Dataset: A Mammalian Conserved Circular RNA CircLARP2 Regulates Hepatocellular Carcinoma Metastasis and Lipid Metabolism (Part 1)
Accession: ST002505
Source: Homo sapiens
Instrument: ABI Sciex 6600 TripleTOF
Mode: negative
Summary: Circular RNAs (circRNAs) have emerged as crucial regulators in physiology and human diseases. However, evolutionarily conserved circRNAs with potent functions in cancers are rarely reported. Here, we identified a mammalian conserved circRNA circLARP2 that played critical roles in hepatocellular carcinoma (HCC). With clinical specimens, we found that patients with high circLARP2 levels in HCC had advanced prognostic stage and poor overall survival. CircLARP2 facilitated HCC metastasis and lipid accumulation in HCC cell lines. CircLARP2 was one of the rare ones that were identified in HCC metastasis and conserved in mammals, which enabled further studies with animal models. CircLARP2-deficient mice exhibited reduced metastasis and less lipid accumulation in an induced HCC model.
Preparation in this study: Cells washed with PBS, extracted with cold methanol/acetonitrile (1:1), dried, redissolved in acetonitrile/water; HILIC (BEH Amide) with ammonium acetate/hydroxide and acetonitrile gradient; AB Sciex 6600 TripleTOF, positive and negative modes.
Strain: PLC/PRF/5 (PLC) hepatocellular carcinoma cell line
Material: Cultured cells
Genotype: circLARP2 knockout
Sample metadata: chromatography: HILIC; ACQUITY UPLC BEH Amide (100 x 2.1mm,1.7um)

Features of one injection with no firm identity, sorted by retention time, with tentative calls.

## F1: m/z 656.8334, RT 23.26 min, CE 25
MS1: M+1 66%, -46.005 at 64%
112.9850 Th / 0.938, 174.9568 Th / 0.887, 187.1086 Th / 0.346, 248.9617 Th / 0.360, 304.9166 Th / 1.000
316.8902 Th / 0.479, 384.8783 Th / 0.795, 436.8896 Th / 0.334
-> Reads as inorganic or metal-containing ion.

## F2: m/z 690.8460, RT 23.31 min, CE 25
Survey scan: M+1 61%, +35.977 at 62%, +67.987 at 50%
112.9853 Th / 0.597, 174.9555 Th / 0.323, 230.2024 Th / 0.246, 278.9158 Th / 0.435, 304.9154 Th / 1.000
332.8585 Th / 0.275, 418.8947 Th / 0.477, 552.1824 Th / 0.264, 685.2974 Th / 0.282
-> Reads as inorganic or metal-containing ion.

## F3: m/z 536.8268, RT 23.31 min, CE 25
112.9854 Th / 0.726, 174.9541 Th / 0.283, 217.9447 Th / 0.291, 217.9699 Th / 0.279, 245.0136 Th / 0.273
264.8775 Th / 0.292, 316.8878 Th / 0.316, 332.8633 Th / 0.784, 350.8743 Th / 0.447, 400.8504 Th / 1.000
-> Reads as inorganic or metal-containing ion. The spectrum may be mixed.

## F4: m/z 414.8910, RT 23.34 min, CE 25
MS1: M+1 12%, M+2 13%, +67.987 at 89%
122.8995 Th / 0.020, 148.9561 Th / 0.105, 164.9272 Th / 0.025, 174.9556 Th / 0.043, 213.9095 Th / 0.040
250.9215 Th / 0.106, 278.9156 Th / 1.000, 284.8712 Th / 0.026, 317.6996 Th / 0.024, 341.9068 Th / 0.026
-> Reads as inorganic or metal-containing ion.

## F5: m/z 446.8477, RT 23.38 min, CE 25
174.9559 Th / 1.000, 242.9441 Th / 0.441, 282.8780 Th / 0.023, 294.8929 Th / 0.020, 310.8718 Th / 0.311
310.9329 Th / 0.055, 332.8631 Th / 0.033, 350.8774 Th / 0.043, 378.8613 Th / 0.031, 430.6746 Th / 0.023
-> Reads as inorganic or metal-containing ion. The spectrum may be mixed.

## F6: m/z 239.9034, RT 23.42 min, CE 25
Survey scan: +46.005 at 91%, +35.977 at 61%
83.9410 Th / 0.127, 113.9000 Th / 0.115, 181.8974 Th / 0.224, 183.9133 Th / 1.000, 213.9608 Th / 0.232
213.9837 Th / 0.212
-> Reads as inorganic or metal-containing ion.

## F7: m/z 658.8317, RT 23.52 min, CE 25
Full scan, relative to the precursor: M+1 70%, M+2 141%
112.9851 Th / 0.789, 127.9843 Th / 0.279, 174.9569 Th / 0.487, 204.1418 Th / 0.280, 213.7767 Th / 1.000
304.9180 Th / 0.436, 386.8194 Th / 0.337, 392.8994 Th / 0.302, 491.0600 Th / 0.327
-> Reads as inorganic or metal-containing ion.

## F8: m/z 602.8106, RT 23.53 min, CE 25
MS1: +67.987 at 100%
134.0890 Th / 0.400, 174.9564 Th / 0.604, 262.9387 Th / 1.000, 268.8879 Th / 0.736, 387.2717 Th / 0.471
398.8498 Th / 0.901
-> Reads as inorganic or metal-containing ion.

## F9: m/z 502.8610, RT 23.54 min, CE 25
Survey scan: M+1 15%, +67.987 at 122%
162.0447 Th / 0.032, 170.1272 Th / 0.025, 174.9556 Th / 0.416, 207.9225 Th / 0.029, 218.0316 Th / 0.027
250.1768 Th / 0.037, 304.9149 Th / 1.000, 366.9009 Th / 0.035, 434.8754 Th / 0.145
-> Reads as inorganic or metal-containing ion. This scan alone may not settle the call.

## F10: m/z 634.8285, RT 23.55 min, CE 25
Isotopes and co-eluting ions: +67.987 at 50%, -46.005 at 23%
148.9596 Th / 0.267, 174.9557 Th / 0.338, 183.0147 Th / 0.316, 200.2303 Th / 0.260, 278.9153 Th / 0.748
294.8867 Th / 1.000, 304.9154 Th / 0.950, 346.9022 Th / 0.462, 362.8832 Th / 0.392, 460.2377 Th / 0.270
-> Reads as inorganic or metal-containing ion.

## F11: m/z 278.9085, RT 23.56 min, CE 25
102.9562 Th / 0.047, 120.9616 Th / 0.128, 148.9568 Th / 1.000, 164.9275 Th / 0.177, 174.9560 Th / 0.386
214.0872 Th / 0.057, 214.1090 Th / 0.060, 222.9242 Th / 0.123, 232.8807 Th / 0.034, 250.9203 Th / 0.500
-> Reads as inorganic or metal-containing ion. The spectrum may be mixed.

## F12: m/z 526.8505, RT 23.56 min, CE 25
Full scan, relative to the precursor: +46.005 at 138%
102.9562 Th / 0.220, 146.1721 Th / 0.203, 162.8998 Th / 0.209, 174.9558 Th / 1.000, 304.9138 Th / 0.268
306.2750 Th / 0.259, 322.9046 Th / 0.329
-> Reads as inorganic or metal-containing ion.

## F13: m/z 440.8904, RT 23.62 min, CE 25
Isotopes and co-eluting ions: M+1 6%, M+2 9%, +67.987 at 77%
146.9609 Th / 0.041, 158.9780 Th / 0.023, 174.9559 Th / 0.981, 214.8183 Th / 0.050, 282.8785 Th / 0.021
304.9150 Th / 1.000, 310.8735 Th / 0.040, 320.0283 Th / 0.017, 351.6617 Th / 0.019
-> Reads as inorganic or metal-containing ion. This scan alone may not settle the call.

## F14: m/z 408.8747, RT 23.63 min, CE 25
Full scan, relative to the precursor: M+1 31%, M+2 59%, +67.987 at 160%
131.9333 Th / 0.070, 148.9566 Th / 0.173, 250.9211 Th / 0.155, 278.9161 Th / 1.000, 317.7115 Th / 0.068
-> Reads as inorganic or metal-containing ion.

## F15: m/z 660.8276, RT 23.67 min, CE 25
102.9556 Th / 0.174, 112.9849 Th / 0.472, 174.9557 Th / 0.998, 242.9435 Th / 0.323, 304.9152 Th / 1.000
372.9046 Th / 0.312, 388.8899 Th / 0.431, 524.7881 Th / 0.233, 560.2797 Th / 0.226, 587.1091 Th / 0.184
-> Reads as inorganic or metal-containing ion.

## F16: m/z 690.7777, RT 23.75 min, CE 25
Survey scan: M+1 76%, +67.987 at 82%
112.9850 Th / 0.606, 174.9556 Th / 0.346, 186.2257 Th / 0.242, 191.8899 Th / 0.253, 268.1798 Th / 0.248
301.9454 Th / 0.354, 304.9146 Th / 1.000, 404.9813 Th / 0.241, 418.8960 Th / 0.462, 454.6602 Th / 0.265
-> Reads as inorganic or metal-containing ion.

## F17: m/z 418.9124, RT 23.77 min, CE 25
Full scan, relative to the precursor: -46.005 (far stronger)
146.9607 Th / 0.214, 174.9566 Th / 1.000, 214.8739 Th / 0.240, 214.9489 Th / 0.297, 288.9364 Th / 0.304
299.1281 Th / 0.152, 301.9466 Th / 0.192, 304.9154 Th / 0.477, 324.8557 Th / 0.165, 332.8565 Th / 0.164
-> Reads as inorganic or metal-containing ion.

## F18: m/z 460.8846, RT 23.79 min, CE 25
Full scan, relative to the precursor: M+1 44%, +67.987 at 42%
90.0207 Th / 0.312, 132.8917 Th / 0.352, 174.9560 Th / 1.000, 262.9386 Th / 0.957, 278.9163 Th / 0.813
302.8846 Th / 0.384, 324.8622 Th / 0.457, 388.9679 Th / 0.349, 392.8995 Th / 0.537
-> Reads as inorganic or metal-containing ion.

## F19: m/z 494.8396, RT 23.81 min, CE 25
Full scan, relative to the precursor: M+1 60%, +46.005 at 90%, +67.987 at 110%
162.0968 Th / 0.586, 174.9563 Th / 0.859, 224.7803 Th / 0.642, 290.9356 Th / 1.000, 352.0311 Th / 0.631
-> Reads as inorganic or metal-containing ion.

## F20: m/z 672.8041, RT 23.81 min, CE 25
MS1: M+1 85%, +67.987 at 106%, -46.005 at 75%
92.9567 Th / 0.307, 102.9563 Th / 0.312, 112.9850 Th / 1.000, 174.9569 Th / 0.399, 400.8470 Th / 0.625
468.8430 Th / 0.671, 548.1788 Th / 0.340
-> Reads as inorganic or metal-containing ion.

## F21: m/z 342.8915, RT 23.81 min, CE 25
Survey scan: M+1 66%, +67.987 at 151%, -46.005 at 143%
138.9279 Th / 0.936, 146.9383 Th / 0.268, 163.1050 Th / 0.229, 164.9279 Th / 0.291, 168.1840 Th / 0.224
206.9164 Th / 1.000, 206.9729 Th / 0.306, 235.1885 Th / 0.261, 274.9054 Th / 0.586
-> Reads as inorganic or metal-containing ion.

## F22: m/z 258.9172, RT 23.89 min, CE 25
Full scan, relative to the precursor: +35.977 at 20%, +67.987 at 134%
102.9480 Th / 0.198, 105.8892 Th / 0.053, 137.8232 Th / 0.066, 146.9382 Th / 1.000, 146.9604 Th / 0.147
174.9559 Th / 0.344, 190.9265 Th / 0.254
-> Reads as inorganic or metal-containing ion.

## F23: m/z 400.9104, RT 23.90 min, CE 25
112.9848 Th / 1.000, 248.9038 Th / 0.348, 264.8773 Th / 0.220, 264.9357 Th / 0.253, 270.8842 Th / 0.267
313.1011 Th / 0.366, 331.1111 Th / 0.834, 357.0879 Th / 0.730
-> Reads as inorganic or metal-containing ion. The spectrum may be mixed.

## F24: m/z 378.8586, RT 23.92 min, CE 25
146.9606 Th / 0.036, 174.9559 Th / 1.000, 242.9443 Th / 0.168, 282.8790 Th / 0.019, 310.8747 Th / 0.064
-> Reads as inorganic or metal-containing ion. The spectrum may be mixed.

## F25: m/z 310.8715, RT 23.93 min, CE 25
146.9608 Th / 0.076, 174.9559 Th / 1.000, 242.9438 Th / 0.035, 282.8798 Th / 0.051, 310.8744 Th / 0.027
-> Reads as inorganic or metal-containing ion. The spectrum may be mixed.

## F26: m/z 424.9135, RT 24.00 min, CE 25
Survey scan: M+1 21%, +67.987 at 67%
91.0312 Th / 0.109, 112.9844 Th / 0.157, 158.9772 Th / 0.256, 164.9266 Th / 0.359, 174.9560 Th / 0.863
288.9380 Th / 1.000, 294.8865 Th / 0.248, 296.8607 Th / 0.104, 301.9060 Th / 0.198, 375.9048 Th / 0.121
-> Reads as inorganic or metal-containing ion.

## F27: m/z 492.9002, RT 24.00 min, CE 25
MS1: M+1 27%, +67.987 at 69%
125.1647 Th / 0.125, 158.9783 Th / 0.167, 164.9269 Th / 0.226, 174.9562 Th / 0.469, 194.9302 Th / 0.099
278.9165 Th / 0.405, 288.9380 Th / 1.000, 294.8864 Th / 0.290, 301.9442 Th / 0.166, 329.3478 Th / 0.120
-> Reads as inorganic or metal-containing ion.
